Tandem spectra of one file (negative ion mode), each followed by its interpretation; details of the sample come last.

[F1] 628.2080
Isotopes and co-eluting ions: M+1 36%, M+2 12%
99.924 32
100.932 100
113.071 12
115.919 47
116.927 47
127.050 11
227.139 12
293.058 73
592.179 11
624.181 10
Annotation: Neutral losses: 2 H2O to 592.179. Low-mass fragments fit 113.071 C5H9N2O-. tR 288 s. Energy setting: 40.

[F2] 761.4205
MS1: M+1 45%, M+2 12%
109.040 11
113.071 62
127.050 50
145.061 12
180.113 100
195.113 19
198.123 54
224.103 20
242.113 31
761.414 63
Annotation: Low-mass fragments fit 113.071 C5H9N2O-. tR 287 s. Energy setting: 40.

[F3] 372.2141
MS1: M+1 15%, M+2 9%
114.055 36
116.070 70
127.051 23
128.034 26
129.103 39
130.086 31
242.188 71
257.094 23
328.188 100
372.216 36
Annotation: Ion formula probably C17H30N3O6-. This ion alone may not settle the call. tR 287 s. Energy setting: 40.
Peaks: 114.055 = C5H8NO2- | 116.070 = C5H10NO2- | 127.051 = C5H7N2O2- | 128.034 = C5H6NO3- | 129.103 = C6H13N2O- | 130.086 = C6H12NO2-

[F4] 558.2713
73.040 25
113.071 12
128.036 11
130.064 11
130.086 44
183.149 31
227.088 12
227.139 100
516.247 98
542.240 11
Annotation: Low-mass fragments fit 113.071 C5H9N2O-, 73.040 C2H5N2O-. tR 286 s. Energy setting: 40.

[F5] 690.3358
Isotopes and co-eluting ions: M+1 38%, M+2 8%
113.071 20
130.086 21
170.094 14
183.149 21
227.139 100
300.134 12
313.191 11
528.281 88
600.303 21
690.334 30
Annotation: Likely formula C33H49N5O11 ([M-H]-, ion C33H48N5O11-). tR 284 s. Energy setting: 40.
Chance of each structure for C33H49N5O11 [M-H]-: CC(C)CC(NC(=O)C1CCCN1C(=O)C(Cc1ccccc1)NC(=O)C1CCCN1C(=O)CNCC(=O)C(O)C(O)C(O)CO)C(=O)O (in silico) 0.09 | CCC(C)C(NC(=O)C1CCCN1C(=O)C(Cc1ccccc1)NC(=O)C1CCCN1C(=O)CNCC(=O)C(O)C(O)C(O)CO)C(=O)O (in silico) 0.05 | something else 0.86
Peaks: 113.071 = C5H9N2O- | 130.086 = C6H12NO2- | 183.149 = C10H19N2O- | 227.139 = C11H19N2O3- | 300.134 = C16H18N3O3- | 600.303 = C30H42N5O8- (C3H6O3 lost) | 690.334 = C33H48N5O11- (precursor)

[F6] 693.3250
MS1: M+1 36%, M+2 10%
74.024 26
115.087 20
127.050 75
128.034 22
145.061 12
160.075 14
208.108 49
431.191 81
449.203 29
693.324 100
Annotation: Low-mass fragments fit 128.034 C5H6NO3-, 115.087 C5H11N2O-, 74.024 C2H4NO2-. Commonly read as 74.024 (glycinate), though other structures fit. tR 284 s. Energy setting: 40.

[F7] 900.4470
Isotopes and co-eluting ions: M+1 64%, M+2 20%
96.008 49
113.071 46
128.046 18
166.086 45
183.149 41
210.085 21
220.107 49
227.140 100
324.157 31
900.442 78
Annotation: Low-mass fragments fit 113.071 C5H9N2O-, 96.008 C4H2NO2-. tR 282 s. Energy setting: 40.

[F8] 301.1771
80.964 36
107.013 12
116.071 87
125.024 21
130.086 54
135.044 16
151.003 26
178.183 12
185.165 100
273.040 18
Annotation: Candidate ion formulas, none certain: C14H25N2O5-, score 0.83. Under C14H25N2O5-: main product ions: 185.165 C10H21N2O-, 135.044 C8H7O2-, 130.086 C6H12NO2-, 125.024 C6H5O3-, 116.071 C5H10NO2-. The spectrum may be mixed. tR 282 s. Energy setting: 40.

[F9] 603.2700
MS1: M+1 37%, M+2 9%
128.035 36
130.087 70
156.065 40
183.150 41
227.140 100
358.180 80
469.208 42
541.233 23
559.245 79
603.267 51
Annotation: No annotation. tR 284 s. Energy setting: 40.

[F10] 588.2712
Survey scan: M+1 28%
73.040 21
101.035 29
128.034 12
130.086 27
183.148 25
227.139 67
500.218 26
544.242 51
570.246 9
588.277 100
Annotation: Low-mass fragments fit 73.040 C2H5N2O-. tR 282 s. Energy setting: 40.

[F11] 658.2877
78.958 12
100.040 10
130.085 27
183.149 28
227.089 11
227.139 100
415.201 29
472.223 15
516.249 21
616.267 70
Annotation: Low-mass fragments fit 100.040 C4H6NO2-. tR 285 s. Energy setting: 40.

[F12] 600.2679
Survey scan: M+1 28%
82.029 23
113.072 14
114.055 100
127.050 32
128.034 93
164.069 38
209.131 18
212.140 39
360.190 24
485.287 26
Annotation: Low-mass fragments fit 128.034 C5H6NO3-, 113.072 C5H9N2O-, 82.029 C4H4NO-. tR 283 s. Energy setting: 40.

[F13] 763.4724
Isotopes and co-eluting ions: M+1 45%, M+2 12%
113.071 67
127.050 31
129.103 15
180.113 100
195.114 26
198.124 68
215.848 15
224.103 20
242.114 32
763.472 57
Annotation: Low-mass fragments fit 113.071 C5H9N2O-. tR 287 s. Energy setting: 40.

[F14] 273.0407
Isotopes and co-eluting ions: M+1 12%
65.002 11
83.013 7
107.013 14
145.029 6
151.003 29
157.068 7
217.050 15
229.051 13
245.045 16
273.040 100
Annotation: Ion formula probably C14H9O6-. tR 284 s. Energy setting: 40.
Chance of each structure for C14H10O6 [M-H]-: 4-benzoyl-2,3,5-trihydroxybenzoic acid, O=C(O)c1cc(O)c(C(=O)c2ccccc2)c(O)c1O 0.11 | 4-(4-formyl-2,3-dihydroxyphenyl)-2,3-dihydroxybenzaldehyde, O=Cc1ccc(-c2ccc(C=O)c(O)c2O)c(O)c1O 0.05 | something else 0.84
Peaks: 65.002 = C4HO- | 83.013 = C4H3O2- | 145.029 = C9H5O2- | 217.050 = C12H9O4- (C2O2 lost) | 245.045 = C13H9O5- (CO lost) | 273.040 = C14H9O6- (precursor)

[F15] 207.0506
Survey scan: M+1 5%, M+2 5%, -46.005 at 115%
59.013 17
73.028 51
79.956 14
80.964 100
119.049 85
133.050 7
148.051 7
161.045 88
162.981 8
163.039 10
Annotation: Ion formula C7H11O7-; adduct and structure open. tR 284 s. Energy setting: 40.

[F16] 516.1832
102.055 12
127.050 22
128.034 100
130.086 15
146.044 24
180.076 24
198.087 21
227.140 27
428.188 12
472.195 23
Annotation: Low-mass fragments fit 128.034 C5H6NO3-, 102.055 C4H8NO2-. The spectrum may be mixed. tR 288 s. Energy setting: 40.

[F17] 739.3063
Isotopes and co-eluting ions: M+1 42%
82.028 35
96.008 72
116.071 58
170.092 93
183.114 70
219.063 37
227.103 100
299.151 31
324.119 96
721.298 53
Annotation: Low-mass fragments fit 116.071 C5H10NO2-. tR 288 s. Energy setting: 40.

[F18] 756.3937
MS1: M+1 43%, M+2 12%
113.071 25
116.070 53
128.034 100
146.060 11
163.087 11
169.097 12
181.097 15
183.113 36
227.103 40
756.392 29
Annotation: Likely formula C37H55N7O10 ([M-H]-, ion C37H54N7O10-). tR 284 s. Energy setting: 40.
Peaks: 113.071 = C5H9N2O- | 116.070 = C5H10NO2- | 128.034 = C5H6NO3- | 146.060 = C9H8NO- | 163.087 = C9H11N2O- | 169.097 = C8H13N2O2- | 181.097 = C9H13N2O2- | 183.113 = C9H15N2O2- | 756.392 = C37H54N7O10- (precursor)

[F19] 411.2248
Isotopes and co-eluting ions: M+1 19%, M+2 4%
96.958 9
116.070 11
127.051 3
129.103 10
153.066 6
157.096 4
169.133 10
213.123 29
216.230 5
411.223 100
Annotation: Candidate ion formulas, none certain: C19H31N4O6-, score 0.15. Low-mass fragments fit 129.103 C6H13N2O-, 116.070 C5H10NO2-. tR 283 s. Energy setting: 40.

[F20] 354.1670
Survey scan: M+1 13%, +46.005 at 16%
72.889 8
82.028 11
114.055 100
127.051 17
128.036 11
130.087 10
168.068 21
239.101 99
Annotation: Candidate ion formulas, none certain: C16H24N3O6-, score 0.51. If right, neutral C16H25N3O6, [M-H]-. Under C16H24N3O6-: fragment formulas: 239.101 C11H15N2O4-, 130.087 C6H12NO2-, 127.051 C5H7N2O2-, 114.055 C5H8NO2-, 82.028 C4H4NO-. tR 282 s. Energy setting: 40.

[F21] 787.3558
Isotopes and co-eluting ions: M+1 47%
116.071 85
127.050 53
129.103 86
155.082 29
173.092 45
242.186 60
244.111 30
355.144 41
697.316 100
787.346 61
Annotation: Low-mass fragments fit 116.071 C5H10NO2-. tR 282 s. Energy setting: 40.

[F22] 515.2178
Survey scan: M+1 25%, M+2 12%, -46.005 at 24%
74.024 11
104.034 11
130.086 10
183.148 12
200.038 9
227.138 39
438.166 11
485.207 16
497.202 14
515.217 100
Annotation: Candidate ion formulas, none certain: C18H35N4O13-, score 0.10. Neutral losses: H2O to 497.202. Low-mass fragments fit 104.034 C3H6NO3-, 74.024 C2H4NO2-. Commonly read as 74.024 (glycinate), though other structures fit. tR 286 s. Energy setting: 40.

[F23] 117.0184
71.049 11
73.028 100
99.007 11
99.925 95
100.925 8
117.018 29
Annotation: [M-H]- of C4H6O4; best candidate, uncertain: Succinic acid, O=C(O)CCC(=O)O. The spectrum may be mixed. tR 284 s. Energy setting: 40.
Chance of each structure for C4H6O4 [M-H]-: Succinic acid, O=C(O)CCC(=O)O 0.65 | something else 0.35
Peaks: 73.028 = C3H5O2- (CO2 lost) | 99.007 = C4H3O3- (H2O lost) | 117.018 = C4H5O4- (precursor)

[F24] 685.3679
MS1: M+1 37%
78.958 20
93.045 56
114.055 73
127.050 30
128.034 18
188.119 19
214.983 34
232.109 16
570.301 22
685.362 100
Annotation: Low-mass fragments fit 128.034 C5H6NO3-, 114.055 C5H8NO2-. tR 286 s. Energy setting: 40.

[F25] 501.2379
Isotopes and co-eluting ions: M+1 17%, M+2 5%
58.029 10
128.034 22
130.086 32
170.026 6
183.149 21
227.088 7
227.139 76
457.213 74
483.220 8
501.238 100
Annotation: Candidate ion formulas, none certain: C22H37N4O7S-, score 0.16. Low-mass fragments fit 128.034 C5H6NO3-, 58.029 C2H4NO-. tR 288 s. Energy setting: 40.

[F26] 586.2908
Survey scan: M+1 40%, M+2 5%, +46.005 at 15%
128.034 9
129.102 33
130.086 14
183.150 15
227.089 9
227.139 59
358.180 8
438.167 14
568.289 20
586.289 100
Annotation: Unassigned. tR 285 s. Energy setting: 40.

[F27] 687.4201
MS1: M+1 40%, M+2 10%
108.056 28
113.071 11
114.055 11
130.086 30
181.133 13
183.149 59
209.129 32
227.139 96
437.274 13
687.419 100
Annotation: Low-mass fragments fit 114.055 C5H8NO2-, 113.071 C5H9N2O-. tR 284 s. Energy setting: 40.

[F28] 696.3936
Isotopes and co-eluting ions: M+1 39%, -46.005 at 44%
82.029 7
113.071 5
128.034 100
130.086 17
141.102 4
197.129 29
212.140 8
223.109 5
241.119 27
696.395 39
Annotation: Low-mass fragments fit 128.034 C5H6NO3-, 113.071 C5H9N2O-. tR 286 s. Energy setting: 40.

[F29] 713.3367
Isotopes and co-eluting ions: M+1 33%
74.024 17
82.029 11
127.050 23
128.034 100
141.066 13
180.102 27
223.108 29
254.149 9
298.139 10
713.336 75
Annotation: Low-mass fragments fit 128.034 C5H6NO3-, 82.029 C4H4NO-, 74.024 C2H4NO2-. Commonly read as 74.024 (glycinate), though other structures fit. tR 283 s. Energy setting: 40.

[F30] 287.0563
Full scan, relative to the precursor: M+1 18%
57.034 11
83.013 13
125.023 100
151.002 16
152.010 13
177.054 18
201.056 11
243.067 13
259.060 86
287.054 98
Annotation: Tentatively Dihydrokaempferol, O=C1c2c(O)cc(O)cc2OC(c2ccc(O)cc2)C1O or a related isomer (C15H12O6, [M-H]-). tR 283 s. Energy setting: 40.
Chance of each structure for C15H12O6 [M-H]-: Dihydrokaempferol, O=C1c2c(O)cc(O)cc2OC(c2ccc(O)cc2)C1O 0.12 | Maesopsin, O=C1c2c(O)cc(O)cc2OC1(O)Cc1ccc(O)cc1 0.05 | something else 0.83
Peaks: 57.034 = C3H5O- | 83.013 = C4H3O2- | 125.023 = C6H5O3- | 259.060 = C14H11O5- (CO lost) | 287.054 = C15H11O6- (precursor)

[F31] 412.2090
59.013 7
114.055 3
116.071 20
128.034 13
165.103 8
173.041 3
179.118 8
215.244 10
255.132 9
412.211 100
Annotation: Low-mass fragments fit 128.034 C5H6NO3-, 116.071 C5H10NO2-, 114.055 C5H8NO2-, 59.013 C2H3O2-. The spectrum may be mixed. tR 286 s. Energy setting: 40.

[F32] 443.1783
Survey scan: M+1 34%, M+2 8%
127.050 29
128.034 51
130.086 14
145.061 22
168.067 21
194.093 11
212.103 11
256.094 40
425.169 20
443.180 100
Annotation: Likely magnesium adduct ion: MgC16H34NO9Cl-. tR 283 s. Energy setting: 40.

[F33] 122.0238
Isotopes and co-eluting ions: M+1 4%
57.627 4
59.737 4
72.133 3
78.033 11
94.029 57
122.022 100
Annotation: Likely formula C6H5NO2 ([M-H]-, ion C6H4NO2-). tR 285 s. Energy setting: 40.
Chance of each structure for C6H5NO2 [M-H]-: Isonicotinic acid, O=C(O)c1ccncc1 0.24 | nicotinic acid, O=C(O)c1cccnc1 0.10 | 1,4-dihydrofuro[3,4-b]pyrrol-6-one, O=C1OCc2cc[nH]c21 0.10 | 2-hydroxy-4-iminocyclohexa-2,5-dien-1-one, N=C1C=CC(=O)C(O)=C1 0.06 | 1H-pyrrole-2,5-dicarbaldehyde, O=Cc1ccc(C=O)[nH]1 0.05 | something else 0.45
Peaks: 78.033 = C5H4N- (CO2 lost) | 94.029 = C5H4NO- (CO lost)

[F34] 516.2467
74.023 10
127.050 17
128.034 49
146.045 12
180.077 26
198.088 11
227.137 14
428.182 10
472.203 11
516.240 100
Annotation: Likely formula C23H37N5O7 ([M+Na-2H]-, ion C23H35N5NaO7-). This ion alone may not settle the call. The spectrum may be mixed. tR 287 s. Energy setting: 40.
Peaks: 74.023 = C2H4NO2- | 128.034 = C5H6NO3- | 428.182 = C22H26N3O6- (CH9N2NaO lost) | 472.203 = C22H31N3NaO7- (CH4N2 lost) | 516.240 = C23H35N5NaO7- (precursor)
